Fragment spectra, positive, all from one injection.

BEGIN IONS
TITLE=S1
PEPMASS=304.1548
84.0447 1 C4H6NO+
84.0811 1 C5H10N+
86.0967 1 C5H12N+
98.0602 1 C5H8NO+
120.0807 1 C8H10N+ (loss of C9H12O4)
146.0965 1 C10H12N+ (loss of C7H10O4)
153.0661 1
162.0918 1 C10H12NO+ (loss of C7H10O3)
185.0928 1
203.1028 2
244.1336 1 C15H18NO2+ (loss of C2H4O2)
258.1500 1 C16H20NO2+ (loss of CH2O2)
260.1711 1
286.1165 1
286.1462 3
286.1860 1
287.1402 1
304.1557 100 C17H22NO4+ precursor
END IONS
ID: Best ion formula, uncertain: C17H22NO4+. tR 0.7 min.

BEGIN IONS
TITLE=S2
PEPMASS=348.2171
81.0700 12 C6H9+
85.1013 11 C6H13+
93.0700 10 C7H9+
95.0856 20 C7H11+
107.0857 10 C8H11+
113.0962 14 C7H13O+
121.1012 19 C9H13+
139.1119 16 C9H15O+
147.1170 12 C11H15+
165.1277 11 C11H17O+ (loss of C9H13NO3)
185.1170 13 C10H17O3+ (loss of C10H13NO)
203.1275 10 C10H19O4+ (loss of C10H11N)
277.2164 41 C18H29O2+ (loss of C2HNO2)
295.2269 100
313.1801 21 C20H25O3+ (loss of H2O + NH3)
331.1538 9
331.1908 36 C20H27O4+ (loss of NH3)
348.2183 11 C20H30NO4+ precursor
END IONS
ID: Likely formula C20H26O4 ([M+NH4]+, ion C20H30NO4+). tR 8.9 min.

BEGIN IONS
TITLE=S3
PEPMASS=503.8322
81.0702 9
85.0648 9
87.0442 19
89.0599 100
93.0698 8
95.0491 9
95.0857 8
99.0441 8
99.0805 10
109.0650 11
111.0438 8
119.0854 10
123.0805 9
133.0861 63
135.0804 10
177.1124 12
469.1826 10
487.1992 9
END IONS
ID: Small ions: 135.0804 C9H11O+, 133.0861 C6H13O3+, 123.0805 C8H11O+, 119.0854 C9H11+, 111.0438 C6H7O2+, 109.0650 C7H9O+, 99.0805 C6H11O+, 99.0441 C5H7O2+, 95.0857 C7H11+, 95.0491 C6H7O+, 93.0698 C7H9+, 89.0599 C4H9O2+, 87.0442 C4H7O2+, 85.0648 C5H9O+, 81.0702 C6H9+. tR 6.1 min.

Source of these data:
Source given for the study: Ocean Environmental Samples
Acquired on: Q Exactive
Study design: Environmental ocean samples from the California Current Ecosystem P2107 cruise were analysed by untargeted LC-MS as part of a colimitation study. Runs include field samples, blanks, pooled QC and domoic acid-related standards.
Method: Q Exactive
Project: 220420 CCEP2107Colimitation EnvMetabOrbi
